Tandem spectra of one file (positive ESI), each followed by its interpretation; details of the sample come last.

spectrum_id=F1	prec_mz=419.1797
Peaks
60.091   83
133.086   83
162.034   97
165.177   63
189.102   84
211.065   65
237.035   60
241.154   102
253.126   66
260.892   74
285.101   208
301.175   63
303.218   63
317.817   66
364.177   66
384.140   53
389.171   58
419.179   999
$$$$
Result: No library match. Candidate ion formulas, none certain: C22H25F2N2O4+, score 0.87. If right, neutral C22H24F2N2O4, [M+H]+. If C22H25F2N2O4+: fragments: 384.140 C22H20F2NO3+, 301.175 C20H23F2+, 285.101 C19H13N2O+, 241.154 C12H21N2O3+, 237.035 C12H7F2O3+, 189.102 C11H13N2O+. Mass differences fit CH2O to 389.171. Observed at 5.9 min.

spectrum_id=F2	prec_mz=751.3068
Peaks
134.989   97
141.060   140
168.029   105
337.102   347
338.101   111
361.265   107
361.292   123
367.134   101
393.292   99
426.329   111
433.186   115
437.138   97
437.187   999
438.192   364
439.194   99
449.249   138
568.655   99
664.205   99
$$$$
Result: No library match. Candidate ion formulas, none certain: C40H51N2O8S2+, score 0.19. Observed at 5.0 min.

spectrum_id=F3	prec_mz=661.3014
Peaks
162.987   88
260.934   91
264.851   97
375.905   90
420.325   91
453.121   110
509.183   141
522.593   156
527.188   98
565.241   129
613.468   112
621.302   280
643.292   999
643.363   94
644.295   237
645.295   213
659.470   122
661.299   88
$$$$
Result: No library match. Candidate ion formulas, none certain: C38H45O10+, score 0.77; C36H46NaO10+, score 0.15. If right, neutral C38H44O10, [M+H]+. If C38H45O10+: fragments: 643.292 C38H43O9+, 565.241 C32H37O9+, 527.188 C28H31O10+, 509.183 C28H29O9+, 453.121 C24H21O9+, 162.987 C4H3O7+. Mass differences fit H2O to 643.292. Observed at 7.3 min.

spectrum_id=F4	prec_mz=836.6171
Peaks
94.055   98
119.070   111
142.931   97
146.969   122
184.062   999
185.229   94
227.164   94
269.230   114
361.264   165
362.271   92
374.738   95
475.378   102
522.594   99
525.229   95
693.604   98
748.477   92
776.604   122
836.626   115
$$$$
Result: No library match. Formula: undetermined. Observed at 6.5 min.

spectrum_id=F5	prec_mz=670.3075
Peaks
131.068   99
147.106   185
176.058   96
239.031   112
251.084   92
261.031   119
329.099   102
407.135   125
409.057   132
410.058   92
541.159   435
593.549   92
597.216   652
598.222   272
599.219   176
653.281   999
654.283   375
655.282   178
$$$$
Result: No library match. Formula: undetermined. Mass differences fit NH3 to 653.281. Observed at 7.0 min.

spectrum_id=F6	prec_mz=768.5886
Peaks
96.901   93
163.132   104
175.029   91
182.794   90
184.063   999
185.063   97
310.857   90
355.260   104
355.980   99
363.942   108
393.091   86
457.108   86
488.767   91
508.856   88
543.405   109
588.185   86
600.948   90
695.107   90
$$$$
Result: Ion formula probably C44H83NO7P+. Observed at 5.7 min.

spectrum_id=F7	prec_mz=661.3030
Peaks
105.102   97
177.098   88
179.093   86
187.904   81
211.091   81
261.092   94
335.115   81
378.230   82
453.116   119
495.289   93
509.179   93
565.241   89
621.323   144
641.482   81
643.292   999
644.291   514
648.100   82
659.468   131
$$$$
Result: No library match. Formula: undetermined. Mass differences fit H2O to 643.292. Observed at 7.3 min.

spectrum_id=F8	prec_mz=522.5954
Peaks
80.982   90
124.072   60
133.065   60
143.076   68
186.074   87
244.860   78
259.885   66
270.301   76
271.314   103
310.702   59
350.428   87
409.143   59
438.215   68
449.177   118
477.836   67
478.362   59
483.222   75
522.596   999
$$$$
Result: Ion formula probably C36H76N+. Observed at 6.2 min.

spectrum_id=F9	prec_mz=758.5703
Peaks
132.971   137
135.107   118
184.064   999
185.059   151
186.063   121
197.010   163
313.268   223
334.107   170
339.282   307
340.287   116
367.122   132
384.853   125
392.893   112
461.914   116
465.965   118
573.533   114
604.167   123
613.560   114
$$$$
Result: Ion formula probably C42H81NO8P+. Observed at 6.0 min.

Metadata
Organism or sample type: Homo sapiens
Mass spectrometer: maXis
This injection: material: mouth rinse; method: C18 reversed-phase, positive ESI, maXis qTOF
Data set: Cross Sectional CF Sputum Samples
